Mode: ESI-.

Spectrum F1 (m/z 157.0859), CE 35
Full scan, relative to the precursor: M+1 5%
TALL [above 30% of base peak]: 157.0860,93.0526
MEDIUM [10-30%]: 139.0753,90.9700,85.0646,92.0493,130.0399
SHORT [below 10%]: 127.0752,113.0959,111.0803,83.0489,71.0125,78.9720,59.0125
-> Composition C8H13O3-; not identified further. RT 226 s.

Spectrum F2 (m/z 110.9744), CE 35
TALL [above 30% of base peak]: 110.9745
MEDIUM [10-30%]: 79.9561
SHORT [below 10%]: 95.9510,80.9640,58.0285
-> Likely inorganic or metal-containing ion. RT 228 s.

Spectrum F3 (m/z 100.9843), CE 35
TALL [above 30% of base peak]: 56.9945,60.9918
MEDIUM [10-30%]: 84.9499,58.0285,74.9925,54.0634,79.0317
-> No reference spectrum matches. No formula scored well. Precursor loses CO2 to 56.9945. RT 230 s.

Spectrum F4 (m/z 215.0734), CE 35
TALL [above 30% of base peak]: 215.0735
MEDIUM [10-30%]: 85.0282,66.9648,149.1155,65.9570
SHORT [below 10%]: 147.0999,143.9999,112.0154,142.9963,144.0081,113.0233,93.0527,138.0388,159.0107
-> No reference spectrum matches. No formula scored well. Fragments with one fitting formula: 113.0233 C5H5O3-, 85.0282 C4H5O2-. RT 232 s.

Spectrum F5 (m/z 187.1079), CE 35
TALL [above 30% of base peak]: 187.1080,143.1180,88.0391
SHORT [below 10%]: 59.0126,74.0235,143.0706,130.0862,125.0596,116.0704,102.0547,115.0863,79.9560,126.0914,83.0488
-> Likely formula C8H16N2O3 ([M-H]-, ion C8H15N2O3-). Likely class: Carboxylic acids and derivatives. RT 232 s.
Peak formulas, by exact mass: m/z 187.1080 C8H15N2O3- (precursor); m/z 143.1180 C7H15N2O- loss of CO2; m/z 143.0706 C7H11O3- loss of CH4N2; m/z 130.0862 C6H12NO2- loss of C2H3NO; m/z 126.0914 C7H12NO- loss of CH3NO2; m/z 125.0596 C7H9O2- loss of CH6N2O; m/z 116.0704 C5H10NO2- loss of C3H5NO; m/z 115.0863 C5H11N2O- loss of C3H4O2; m/z 102.0547 C4H8NO2- loss of C4H7NO; m/z 88.0391 C3H6NO2- loss of C5H9NO; m/z 83.0488 C5H7O- loss of C3H8N2O2; m/z 74.0235 C2H4NO2- loss of C6H11NO; m/z 59.0126 C2H3O2- loss of C6H12N2O

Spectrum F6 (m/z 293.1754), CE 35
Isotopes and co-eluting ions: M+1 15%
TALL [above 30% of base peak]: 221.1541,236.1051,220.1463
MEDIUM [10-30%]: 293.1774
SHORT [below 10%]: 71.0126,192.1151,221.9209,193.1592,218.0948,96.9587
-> Composition C17H25O4-; not identified further. A better scan would help confirm this. RT 237 s.

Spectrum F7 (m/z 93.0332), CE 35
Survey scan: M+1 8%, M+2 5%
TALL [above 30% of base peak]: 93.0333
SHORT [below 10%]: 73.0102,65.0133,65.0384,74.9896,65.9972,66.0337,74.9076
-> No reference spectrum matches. No formula scored well. Precursor loses CO to 65.0384. Fragments with one fitting formula: 65.0384 C5H5-. RT 237 s.

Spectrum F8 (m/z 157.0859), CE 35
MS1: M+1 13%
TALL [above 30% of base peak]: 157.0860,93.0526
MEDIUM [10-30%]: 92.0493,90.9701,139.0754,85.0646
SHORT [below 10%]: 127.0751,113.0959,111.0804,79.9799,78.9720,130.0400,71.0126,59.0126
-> Composition C8H13O3-; not identified further. RT 238 s.

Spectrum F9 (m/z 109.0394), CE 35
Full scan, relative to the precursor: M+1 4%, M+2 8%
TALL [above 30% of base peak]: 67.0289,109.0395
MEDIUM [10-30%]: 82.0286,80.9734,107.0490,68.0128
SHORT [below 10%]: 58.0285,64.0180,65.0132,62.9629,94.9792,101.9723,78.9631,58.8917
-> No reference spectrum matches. No formula scored well. Precursor loses HCN to 82.0286, C2H2O to 67.0289. Fragments with one fitting formula: 82.0286 C4H4NO-, 68.0128 C3H2NO-, 67.0289 C3H3N2-, 64.0180 C4H2N-. RT 238 s.

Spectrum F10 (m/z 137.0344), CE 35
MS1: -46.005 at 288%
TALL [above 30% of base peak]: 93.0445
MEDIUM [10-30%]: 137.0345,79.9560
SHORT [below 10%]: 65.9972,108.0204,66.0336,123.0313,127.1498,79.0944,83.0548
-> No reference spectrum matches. No formula scored well. Precursor loses CO2 to 93.0445. Fragments with one fitting formula: 93.0445 C5H5N2-, 66.0336 C4H4N-. RT 239 s.

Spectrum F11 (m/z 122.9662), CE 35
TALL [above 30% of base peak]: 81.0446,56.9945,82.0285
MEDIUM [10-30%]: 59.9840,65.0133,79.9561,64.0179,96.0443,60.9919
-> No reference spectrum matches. No formula scored well. RT 241 s.

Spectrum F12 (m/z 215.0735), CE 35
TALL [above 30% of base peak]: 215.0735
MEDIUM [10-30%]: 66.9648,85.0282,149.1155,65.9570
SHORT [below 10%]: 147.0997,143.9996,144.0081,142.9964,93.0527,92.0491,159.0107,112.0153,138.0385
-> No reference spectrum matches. No formula scored well. Precursor loses C4H8 to 159.0107. Fragments with one fitting formula: 85.0282 C4H5O2-. RT 243 s.

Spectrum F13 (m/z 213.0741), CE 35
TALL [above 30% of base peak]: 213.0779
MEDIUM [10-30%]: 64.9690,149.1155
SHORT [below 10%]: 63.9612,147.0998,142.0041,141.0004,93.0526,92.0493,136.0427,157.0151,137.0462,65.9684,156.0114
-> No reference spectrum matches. No formula scored well. Fragments with one fitting formula: 92.0493 C6H6N-. The spectrum may be mixed. RT 243 s.

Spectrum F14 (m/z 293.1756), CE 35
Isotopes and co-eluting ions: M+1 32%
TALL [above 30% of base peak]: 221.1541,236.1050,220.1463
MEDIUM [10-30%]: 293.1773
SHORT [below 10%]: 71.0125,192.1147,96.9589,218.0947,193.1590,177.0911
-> Composition C17H25O4-; not identified further. A better scan would help confirm this. RT 248 s.

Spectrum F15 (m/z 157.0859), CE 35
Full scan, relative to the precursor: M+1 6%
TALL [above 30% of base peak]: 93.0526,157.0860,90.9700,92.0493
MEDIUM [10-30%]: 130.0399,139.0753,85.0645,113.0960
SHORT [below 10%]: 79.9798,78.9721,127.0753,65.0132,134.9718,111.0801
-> Composition C8H13O3-; not identified further. RT 249 s.

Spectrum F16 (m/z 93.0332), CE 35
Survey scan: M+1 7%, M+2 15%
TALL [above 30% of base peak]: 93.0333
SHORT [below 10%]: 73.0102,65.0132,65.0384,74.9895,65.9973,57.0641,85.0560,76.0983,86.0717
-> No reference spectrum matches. No formula scored well. Precursor loses CO to 65.0384. Fragments with one fitting formula: 65.0384 C5H5-. RT 250 s.

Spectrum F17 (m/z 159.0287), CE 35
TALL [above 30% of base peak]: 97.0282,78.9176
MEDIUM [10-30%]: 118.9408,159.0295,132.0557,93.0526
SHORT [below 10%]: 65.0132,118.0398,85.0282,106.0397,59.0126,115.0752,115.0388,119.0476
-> Tentative composition C6H7O5-. The spectrum may be mixed. RT 250 s.

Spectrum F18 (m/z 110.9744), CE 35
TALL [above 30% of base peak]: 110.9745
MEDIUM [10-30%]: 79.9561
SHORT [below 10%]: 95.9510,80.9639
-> Likely inorganic or metal-containing ion. RT 251 s.

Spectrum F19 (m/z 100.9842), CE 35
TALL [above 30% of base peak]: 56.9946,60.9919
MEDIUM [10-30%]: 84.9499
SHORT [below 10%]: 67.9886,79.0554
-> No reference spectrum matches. No formula scored well. Precursor loses CO2 to 56.9946. RT 254 s.

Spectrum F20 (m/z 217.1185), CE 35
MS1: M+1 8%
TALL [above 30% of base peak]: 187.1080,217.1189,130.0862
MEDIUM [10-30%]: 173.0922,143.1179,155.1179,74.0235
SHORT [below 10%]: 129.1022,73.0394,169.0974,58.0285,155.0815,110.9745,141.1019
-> Likely formula C9H18N2O4 ([M-H]-, ion C9H17N2O4-). Likely class: Carboxylic acids and derivatives. RT 254 s.
Peak formulas, by exact mass: m/z 217.1189 C9H17N2O4- (precursor); m/z 173.0922 C7H13N2O3- loss of C2H4O; m/z 169.0974 C8H13N2O2- loss of CH4O2; m/z 155.1179 C8H15N2O- loss of CH2O3; m/z 143.1179 C7H15N2O- loss of C2H2O3; m/z 130.0862 C6H12NO2- loss of C3H5NO2; m/z 129.1022 C6H13N2O- loss of C3H4O3; m/z 74.0235 C2H4NO2- loss of C7H13NO2; m/z 73.0394 C2H5N2O- loss of C7H12O3
Possible structures for C9H18N2O4 [M-H]- (probability): Leu-Ser, CC(C)CC(N)C(=O)NC(CO)C(=O)O: 0.16; isoleucylserine, CCC(C)C(N)C(=O)NC(CO)C(=O)O: 0.11; none of these: 0.73

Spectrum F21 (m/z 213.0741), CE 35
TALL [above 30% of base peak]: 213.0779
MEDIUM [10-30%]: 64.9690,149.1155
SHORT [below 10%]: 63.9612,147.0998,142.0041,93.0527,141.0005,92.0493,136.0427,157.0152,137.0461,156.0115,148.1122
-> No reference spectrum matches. No formula scored well. Fragments with one fitting formula: 92.0493 C6H6N-. The spectrum may be mixed. RT 255 s.

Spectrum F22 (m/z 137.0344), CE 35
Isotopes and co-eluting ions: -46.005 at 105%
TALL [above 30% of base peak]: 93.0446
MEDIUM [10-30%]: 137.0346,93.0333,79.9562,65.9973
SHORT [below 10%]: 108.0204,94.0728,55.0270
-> Tentative composition C6H5N2O2-. A better scan would help confirm this. RT 258 s.
Peak formulas, by exact mass: m/z 137.0346 C6H5N2O2- (precursor); m/z 93.0446 C5H5N2- loss of CO2; m/z 65.9973 C3NO- loss of C3H5NO

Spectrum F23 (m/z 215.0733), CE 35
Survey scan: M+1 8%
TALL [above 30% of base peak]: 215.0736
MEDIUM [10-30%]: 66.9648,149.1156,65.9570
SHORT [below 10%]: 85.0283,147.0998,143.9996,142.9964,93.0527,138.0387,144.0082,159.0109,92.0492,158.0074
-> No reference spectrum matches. No formula scored well. Fragments with one fitting formula: 85.0283 C4H5O2-. RT 258 s.

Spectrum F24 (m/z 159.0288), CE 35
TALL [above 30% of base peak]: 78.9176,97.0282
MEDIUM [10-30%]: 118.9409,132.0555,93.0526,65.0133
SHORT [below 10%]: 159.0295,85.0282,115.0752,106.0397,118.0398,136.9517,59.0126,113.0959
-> Tentative composition C6H7O5-. Some main peaks are unassigned, so the spectrum may be mixed. The spectrum may be mixed. RT 261 s.

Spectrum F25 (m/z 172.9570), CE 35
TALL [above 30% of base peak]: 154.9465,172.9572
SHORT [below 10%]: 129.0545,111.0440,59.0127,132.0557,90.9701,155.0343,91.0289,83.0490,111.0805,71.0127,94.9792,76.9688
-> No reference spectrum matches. No formula scored well. RT 263 s.

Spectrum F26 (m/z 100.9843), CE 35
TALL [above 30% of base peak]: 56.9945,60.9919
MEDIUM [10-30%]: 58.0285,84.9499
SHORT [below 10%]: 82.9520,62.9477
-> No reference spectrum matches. No formula scored well. Precursor loses CO2 to 56.9945. RT 266 s.

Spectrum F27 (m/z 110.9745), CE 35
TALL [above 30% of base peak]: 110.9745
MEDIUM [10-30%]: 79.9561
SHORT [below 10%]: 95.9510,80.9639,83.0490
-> Likely inorganic or metal-containing ion. RT 266 s.

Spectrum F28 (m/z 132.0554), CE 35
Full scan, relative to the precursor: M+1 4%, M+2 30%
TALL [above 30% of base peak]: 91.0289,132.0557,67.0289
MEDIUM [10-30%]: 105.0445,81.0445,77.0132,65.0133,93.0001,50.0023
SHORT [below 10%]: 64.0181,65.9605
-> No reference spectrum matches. No formula scored well. Precursor loses HCN to 105.0445. Fragments with one fitting formula: 105.0445 C6H5N2-, 91.0289 C5H3N2-, 64.0181 C4H2N-. RT 267 s.

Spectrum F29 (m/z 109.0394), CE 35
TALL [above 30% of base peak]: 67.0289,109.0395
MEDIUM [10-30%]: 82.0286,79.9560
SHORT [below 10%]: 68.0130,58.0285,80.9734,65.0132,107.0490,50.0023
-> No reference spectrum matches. No formula scored well. Precursor loses HCN to 82.0286, C2H2O to 67.0289. Fragments with one fitting formula: 82.0286 C4H4NO-, 68.0130 C3H2NO-, 67.0289 C3H3N2-. RT 268 s.

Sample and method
Mass spectrometer: Q Exactive
Time: 96 hours
Material: marine particulate matter on filter
Method: HILIC negative mode DDA
Dose: 90 nM
Treatment: 13C7,15N-labelled homarine
Setting: Puget Sound seawater, 8 m depth, summer
Latitude and longitude as deposited: 48.15 N, 123.01 W
Study: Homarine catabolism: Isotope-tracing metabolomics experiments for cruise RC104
